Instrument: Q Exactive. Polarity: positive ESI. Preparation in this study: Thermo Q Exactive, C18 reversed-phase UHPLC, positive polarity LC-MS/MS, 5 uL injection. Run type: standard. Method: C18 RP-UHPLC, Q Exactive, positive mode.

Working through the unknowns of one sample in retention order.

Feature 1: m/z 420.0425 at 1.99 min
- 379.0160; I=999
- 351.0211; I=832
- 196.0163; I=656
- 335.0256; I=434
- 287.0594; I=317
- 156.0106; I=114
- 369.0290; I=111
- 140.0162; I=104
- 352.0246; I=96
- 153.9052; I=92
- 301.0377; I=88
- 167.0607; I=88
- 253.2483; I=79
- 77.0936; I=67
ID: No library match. Ranked ion formulas (unconfirmed): C15H18NO9S2+ 0.14.

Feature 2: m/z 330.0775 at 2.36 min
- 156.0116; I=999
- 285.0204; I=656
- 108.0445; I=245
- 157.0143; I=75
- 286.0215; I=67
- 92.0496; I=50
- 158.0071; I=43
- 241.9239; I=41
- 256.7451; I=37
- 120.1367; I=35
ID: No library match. Ranked ion formulas (unconfirmed): C15H17NNaO4S+ 0.12. Neutral losses: C2H7N to 285.0204.

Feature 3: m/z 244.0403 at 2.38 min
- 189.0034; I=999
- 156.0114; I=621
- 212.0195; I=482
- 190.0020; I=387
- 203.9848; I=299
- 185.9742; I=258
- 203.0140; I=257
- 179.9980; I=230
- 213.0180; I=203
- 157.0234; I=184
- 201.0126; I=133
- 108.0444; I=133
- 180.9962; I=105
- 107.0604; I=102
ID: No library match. Formula: undetermined.

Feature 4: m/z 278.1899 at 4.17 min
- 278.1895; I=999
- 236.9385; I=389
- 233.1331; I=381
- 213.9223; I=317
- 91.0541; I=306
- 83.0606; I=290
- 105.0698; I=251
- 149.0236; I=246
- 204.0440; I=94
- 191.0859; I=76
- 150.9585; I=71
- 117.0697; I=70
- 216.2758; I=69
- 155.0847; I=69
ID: Composition C20H24N+; not identified further. This scan alone may not settle the call.
